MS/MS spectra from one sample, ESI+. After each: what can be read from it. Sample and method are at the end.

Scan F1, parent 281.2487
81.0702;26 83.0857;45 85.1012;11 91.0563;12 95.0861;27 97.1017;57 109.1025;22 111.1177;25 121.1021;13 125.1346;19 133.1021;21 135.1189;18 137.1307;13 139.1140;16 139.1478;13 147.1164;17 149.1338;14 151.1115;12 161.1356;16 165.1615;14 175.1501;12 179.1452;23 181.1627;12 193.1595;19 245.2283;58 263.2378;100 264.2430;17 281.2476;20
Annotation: Mass differences fit H2O to 263.2378, 2 H2O to 245.2283. Ion C18H33O2+, likely [M+H]+ of C18H32O2; structure open. Likely class: Fatty Acyls. Retention 7.2 min.

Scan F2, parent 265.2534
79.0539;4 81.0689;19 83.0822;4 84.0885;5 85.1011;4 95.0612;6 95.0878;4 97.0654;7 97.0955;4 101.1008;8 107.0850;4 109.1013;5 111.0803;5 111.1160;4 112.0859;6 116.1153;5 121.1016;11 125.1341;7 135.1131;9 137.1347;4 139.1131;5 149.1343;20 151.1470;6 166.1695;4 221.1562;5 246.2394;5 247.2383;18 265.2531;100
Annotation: Ion formula C18H33O+; adduct and structure open. Retention 7.2 min.

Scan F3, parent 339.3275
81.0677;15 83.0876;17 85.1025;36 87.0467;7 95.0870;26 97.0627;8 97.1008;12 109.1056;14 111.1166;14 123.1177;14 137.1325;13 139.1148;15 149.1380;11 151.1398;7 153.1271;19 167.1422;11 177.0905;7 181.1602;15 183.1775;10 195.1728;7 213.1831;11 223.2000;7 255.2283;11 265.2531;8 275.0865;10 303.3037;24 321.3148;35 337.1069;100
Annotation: Ion formula C22H43O2+; adduct and structure open. Retention 7.4 min.

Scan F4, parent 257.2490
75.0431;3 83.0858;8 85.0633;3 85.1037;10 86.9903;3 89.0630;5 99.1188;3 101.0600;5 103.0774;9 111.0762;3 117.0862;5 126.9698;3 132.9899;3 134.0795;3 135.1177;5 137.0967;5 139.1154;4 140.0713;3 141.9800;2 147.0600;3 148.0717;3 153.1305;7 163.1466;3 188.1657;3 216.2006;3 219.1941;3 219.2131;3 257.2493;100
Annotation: Ion formula C16H33O2+; adduct and structure open. Retention 7.5 min.

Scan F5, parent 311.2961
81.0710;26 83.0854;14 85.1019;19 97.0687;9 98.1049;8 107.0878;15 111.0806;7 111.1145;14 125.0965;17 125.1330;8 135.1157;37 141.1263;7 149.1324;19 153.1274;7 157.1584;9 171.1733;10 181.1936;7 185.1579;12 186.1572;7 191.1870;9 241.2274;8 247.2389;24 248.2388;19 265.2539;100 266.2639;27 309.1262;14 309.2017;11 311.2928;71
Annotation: Mass differences fit C2H6O to 265.2539. By mass alone: 85.1019 C6H13+, 83.0854 C6H11+, 81.0710 C6H9+. No formula scored well. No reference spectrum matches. Retention 7.5 min.

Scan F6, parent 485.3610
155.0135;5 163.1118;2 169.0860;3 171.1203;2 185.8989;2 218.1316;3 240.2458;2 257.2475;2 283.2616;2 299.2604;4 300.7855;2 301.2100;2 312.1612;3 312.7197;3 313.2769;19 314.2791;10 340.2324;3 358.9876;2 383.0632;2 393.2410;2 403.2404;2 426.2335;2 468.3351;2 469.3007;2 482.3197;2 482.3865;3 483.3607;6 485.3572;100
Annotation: Mass differences fit NH3 to 468.3351. No formula scored well. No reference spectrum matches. Retention 7.5 min.

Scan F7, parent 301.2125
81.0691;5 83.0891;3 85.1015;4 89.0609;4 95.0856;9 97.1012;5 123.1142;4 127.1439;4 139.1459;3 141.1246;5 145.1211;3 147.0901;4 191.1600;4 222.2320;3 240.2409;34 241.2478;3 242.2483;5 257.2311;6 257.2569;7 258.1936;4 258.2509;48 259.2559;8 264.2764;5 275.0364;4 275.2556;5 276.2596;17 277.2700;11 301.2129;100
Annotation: By mass alone: 97.1012 C7H13+, 95.0856 C7H11+, 89.0609 C4H9O2+. No formula scored well. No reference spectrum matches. Retention 7.5 min.

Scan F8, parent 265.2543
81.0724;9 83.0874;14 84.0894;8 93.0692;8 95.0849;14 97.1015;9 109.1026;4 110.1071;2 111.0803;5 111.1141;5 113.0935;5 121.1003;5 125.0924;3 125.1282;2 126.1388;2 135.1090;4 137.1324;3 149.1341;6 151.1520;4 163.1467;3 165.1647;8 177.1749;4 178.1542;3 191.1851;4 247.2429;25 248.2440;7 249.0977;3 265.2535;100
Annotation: Ion formula C18H33O+; adduct and structure open. Retention 7.6 min.

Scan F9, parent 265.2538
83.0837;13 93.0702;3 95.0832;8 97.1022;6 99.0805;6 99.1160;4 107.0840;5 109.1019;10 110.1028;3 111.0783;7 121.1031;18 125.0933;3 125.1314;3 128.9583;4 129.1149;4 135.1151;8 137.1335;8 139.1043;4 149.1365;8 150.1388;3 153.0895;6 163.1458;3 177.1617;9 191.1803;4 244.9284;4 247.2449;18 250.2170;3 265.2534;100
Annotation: Mass differences fit H2O to 247.2449. Ion formula C18H33O+; adduct and structure open. Retention 7.6 min.

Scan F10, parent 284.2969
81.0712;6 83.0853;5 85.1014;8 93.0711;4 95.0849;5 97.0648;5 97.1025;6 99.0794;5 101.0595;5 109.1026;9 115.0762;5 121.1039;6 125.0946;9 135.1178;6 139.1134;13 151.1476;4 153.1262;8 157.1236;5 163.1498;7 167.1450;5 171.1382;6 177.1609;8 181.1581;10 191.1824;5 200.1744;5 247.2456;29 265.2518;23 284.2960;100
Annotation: Ion formula C18H38NO+; adduct and structure open. Retention 7.6 min.

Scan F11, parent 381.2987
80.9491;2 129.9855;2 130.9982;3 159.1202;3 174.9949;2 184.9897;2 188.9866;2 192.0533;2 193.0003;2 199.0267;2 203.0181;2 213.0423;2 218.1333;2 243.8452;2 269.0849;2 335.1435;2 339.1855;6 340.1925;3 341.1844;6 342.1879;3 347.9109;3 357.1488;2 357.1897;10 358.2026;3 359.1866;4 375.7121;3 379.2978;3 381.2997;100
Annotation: Tentative composition C23H41O4+. This scan alone may not settle the call. Retention 7.7 min.

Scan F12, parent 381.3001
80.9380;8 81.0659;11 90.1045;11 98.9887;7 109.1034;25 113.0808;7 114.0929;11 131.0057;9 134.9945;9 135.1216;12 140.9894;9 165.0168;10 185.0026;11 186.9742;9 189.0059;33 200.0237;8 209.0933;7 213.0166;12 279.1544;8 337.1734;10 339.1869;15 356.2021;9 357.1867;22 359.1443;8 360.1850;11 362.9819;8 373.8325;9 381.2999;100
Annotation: Tentative composition C23H41O4+. This scan alone may not settle the call. Some main peaks are unassigned, so the spectrum may be mixed. Retention 7.7 min.

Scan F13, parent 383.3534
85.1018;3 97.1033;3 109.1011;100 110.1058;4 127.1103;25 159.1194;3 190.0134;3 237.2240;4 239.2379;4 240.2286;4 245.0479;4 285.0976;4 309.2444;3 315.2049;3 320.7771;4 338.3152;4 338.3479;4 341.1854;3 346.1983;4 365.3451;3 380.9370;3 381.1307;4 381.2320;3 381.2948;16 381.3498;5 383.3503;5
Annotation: Ion formula C24H47O3+; adduct and structure open. This scan alone may not settle the call. Retention 7.7 min.

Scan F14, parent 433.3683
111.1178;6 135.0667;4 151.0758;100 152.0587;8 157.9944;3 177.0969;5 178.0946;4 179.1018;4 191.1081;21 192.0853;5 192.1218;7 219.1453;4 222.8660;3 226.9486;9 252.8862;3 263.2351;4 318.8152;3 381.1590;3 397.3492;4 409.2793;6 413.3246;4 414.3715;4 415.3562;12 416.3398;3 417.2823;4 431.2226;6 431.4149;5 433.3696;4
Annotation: Tentative composition C28H49O3+. Likely class: Prenol lipids. Retention 7.8 min.
Candidates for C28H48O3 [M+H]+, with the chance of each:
  0.18 13'-Hydroxy-gamma-tocopherol, Cc1c(O)cc2c(c1C)OC(C)(CCCC(C)CCCC(C)CCCC(C)CO)CC2
  0.03 Cc1cc2c(c(C)c1O)CCC(CO)(CCCC(C)CCCC(C)CCCC(C)C)O2 (in silico)
  0.79 none of these

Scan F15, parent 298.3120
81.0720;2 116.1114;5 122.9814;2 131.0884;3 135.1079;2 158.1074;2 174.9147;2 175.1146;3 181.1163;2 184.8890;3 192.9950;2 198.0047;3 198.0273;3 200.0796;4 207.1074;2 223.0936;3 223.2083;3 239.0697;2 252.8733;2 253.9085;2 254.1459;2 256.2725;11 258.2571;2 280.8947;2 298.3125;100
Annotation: Ion formula C19H40NO+; adduct and structure open. This scan alone may not settle the call. Retention 7.8 min.

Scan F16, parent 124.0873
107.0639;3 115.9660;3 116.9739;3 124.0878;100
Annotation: Ion formula C6H10N3+; adduct and structure open. This scan alone may not settle the call. Retention 7.8 min.

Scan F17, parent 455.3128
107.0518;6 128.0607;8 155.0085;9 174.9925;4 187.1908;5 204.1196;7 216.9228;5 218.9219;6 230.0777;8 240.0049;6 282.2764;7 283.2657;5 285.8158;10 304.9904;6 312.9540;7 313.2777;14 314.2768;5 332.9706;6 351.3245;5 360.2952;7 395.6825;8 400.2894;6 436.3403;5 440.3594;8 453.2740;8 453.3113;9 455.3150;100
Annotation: Tentative composition C27H44NaO4+. This ion alone may not settle the call. Retention 7.9 min.

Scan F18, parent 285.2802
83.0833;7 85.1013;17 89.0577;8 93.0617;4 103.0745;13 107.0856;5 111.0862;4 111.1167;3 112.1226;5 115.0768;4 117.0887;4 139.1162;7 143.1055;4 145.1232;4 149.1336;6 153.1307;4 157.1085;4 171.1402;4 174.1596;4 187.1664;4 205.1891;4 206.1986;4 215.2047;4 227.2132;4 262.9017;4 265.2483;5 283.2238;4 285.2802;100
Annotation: Ion formula C18H37O2+; adduct and structure open. Retention 8.0 min.

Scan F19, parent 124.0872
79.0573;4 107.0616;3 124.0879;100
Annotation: Mass differences fit NH3 to 107.0616. Ion formula C6H10N3+; adduct and structure open. This scan alone may not settle the call. Retention 8.1 min.

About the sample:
Source: Homo sapiens
Acquired on: impact
This injection: material: feces; time: day 12; method: C18 reverse phase, ESI positive, Maxis Impact HD; extract: ethanol-water (9:1); clinical group: healthy
Project: Malawi Legume Study
Keywords: Stool, metabolomics
Repository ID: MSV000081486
